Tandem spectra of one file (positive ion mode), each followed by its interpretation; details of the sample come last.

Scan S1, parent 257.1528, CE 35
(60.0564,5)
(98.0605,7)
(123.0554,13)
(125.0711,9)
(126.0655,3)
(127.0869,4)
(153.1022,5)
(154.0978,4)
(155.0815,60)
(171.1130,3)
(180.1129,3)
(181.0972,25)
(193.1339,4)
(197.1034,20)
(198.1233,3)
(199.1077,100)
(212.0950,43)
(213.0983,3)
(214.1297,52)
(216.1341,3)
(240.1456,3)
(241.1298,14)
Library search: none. No confident formula. Losses from the precursor: C2H7N to 212.0950. tR 984 s.

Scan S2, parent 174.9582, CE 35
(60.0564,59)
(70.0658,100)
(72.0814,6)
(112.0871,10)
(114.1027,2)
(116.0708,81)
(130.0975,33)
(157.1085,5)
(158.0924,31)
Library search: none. No confident formula. The spectrum may be mixed. tR 987 s.

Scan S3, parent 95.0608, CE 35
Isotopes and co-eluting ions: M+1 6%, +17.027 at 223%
(68.0501,3) [C4H6N+ (loss of HCN)]
(77.0012,1)
(80.0375,2) [C4H4N2+•]
(95.0608,100) [C5H7N2+ precursor]
[M+H]+ of C5H6N2; best candidate, uncertain: 2-methylpyrazine, Cc1cnccn1. tR 982 s.
Ranked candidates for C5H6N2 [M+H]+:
- 2-methylpyrazine, Cc1cnccn1 (54%)
- other (46%)

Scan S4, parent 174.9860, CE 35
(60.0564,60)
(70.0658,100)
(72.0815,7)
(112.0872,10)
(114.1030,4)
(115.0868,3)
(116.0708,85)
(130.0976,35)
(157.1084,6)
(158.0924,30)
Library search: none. No confident formula. The spectrum may be mixed. tR 990 s.

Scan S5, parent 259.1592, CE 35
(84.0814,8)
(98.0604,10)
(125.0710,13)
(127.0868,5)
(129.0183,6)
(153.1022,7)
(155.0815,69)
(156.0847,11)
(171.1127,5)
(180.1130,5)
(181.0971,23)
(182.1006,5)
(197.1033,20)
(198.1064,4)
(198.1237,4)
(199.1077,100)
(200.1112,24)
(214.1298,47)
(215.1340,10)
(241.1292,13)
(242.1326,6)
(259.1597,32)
C10H20N5O3+; most likely C10H19N5O3 as [M+H]+. No structure assigned. The selected precursor is its M+1 isotope peak. tR 982 s.

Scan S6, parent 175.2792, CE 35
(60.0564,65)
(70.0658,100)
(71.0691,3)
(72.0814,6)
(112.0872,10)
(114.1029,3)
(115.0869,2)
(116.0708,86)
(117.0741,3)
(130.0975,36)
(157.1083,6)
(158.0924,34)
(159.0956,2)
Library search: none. No confident formula. The spectrum may be mixed. tR 988 s.

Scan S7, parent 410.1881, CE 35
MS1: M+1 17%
(72.0815,87) [C4H10N+]
(75.0924,18) [C3H11N2+]
(84.0814,10) [C5H10N+]
(110.0966,10) [C7H12N+]
(112.0397,7) [C5H6NO2+]
(112.1124,8) [C7H14N+]
(127.0868,25) [C6H11N2O+]
(129.1388,10) [C7H17N2+]
(153.9988,7) [C3H8NO2S2+]
(168.1134,8) [C8H14N3O+]
(169.0971,100) [C8H13N2O2+]
(200.0847,9)
(201.0692,47) [C8H13N2O2S+]
(218.0958,14) [C8H16N3O2S+]
(222.1601,17) [C12H20N3O+]
(240.1706,39) [C12H22N3O2+]
(304.8638,12)
(304.8837,13)
(306.1304,23) [C12H24N3O2S2+]
(339.1146,35)
(393.1623,79) [C15H29N4O4S2+ (loss of NH3)]
(410.1893,82) [C15H32N5O4S2+ precursor]
Tentative composition C15H32N5O4S2+. tR 985 s.
Ranked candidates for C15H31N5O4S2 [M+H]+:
- CC(=O)NC(CSSCC(N)C(=O)O)C(=O)NCCCNCCCCN (in silico) (19%)
- other (81%)

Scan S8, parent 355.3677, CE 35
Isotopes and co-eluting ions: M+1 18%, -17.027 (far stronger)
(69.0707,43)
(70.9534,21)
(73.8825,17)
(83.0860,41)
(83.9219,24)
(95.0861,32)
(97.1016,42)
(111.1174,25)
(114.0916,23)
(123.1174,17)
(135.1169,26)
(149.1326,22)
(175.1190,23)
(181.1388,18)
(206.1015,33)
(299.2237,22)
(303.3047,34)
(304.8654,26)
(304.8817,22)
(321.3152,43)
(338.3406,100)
Tentative composition C22H47N2O+. tR 982 s.

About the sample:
Organism: Bacteroides fragilis
Acquired on: Thermo Q-Exactive HF
Study design: Stable isotope-resolved metabolomics of polyamine biosynthesis by gut microbes. Fecal microbes from healthy humans and mice, and single Bacteroides strains, were incubated anaerobically with 13C-labelled inulin. Human and mouse microbiomes are compared.
Preparation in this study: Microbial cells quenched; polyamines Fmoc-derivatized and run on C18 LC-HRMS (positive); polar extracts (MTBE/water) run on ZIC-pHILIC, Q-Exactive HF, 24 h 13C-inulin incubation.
Sample: time: 24 h; treatment: 13C-labelled inulin tracer; material: microbial cells; strain: ATCC 25285; method: HILIC-HRMS
Project: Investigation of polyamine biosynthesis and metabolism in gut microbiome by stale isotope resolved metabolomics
